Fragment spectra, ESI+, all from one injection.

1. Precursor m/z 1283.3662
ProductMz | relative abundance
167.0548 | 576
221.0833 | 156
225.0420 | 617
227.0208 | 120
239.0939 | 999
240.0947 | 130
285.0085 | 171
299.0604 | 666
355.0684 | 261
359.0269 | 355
Likely siloxane background ion. Estimated probability 0.95. Retention 892 s.

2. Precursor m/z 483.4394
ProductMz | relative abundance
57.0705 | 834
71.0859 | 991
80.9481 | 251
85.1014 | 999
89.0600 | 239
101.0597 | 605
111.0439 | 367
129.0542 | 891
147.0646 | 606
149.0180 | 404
Ion C30H59O4+, likely [M+H]+ of C30H58O4; structure open. Likely class: Fatty Acyls. Estimated probability 0.82. Retention 1141 s.
Peak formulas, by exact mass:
- 147.0646 = C6H11O4+
- 129.0542 = C6H9O3+
- 111.0439 = C6H7O2+
- 101.0597 = C5H9O2+
- 85.1014 = C6H13+
- 71.0859 = C5H11+
- 57.0705 = C4H9+
Structure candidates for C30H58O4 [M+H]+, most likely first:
- bis(10-methylundecyl) hexanedioate, CC(C)CCCCCCCCCOC(=O)CCCCC(=O)OCCCCCCCCCC(C)C, p=18%
- didodecyl hexanedioate, CCCCCCCCCCCCOC(=O)CCCCC(=O)OCCCCCCCCCCCC, p=11%
- something else, p=71%

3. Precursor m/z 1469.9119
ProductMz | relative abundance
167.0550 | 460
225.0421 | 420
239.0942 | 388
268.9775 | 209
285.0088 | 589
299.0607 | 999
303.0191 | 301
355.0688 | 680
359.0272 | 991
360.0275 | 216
Likely siloxane background ion. Estimated probability 0.95. Retention 857 s.

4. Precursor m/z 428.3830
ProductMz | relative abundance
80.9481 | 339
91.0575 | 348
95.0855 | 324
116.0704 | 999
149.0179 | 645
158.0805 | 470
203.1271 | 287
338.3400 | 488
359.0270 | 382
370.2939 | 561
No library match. No formula scored well. Fragments with one fitting formula: 116.0704 C5H10NO2+, 95.0855 C7H11+. Retention 1138 s.

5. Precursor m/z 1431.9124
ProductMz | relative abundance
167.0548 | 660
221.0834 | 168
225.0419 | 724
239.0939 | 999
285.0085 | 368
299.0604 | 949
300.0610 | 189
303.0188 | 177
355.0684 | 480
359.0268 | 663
Likely siloxane background ion. Estimated probability 0.95. Retention 934 s.

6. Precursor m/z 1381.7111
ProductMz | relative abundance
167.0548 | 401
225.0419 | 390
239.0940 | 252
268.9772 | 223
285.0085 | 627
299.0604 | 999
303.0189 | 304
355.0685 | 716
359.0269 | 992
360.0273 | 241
Likely siloxane background ion. Estimated probability 0.95. Retention 915 s.

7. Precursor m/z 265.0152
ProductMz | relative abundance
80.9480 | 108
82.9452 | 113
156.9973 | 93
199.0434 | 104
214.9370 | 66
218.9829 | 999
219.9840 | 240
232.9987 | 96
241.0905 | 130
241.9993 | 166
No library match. No formula scored well. Retention 1220 s.

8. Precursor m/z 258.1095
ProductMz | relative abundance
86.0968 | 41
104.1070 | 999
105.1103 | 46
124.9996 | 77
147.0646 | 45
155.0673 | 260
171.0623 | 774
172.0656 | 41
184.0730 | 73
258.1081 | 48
Composition C8H21NO6P+; not identified further. Retention 1154 s.

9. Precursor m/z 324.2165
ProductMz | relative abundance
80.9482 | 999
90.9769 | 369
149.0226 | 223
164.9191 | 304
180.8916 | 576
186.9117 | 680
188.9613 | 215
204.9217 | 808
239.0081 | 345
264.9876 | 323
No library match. No formula scored well. Retention 1184 s.

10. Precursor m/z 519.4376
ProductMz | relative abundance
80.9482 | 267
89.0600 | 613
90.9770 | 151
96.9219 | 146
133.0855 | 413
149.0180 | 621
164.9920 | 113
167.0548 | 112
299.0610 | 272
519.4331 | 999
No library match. No formula scored well. Fragments with one fitting formula: 133.0855 C6H13O3+, 89.0600 C4H9O2+. Often a marker: 133.0855 (polyethylene glycol unit), 89.0600 (polyethylene glycol unit); isomers are possible. Retention 1078 s.

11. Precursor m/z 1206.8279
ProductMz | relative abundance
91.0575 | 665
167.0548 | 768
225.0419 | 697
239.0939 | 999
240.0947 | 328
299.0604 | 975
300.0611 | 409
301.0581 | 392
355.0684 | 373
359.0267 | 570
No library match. No formula scored well. Retention 863 s.

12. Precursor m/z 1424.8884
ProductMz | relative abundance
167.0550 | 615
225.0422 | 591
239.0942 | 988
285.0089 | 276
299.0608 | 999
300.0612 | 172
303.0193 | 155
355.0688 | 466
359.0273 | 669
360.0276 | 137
Likely siloxane background ion. Estimated probability 0.95. Retention 948 s.

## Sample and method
MS platform: Q Exactive Plus
Run type: pooled QC
Project: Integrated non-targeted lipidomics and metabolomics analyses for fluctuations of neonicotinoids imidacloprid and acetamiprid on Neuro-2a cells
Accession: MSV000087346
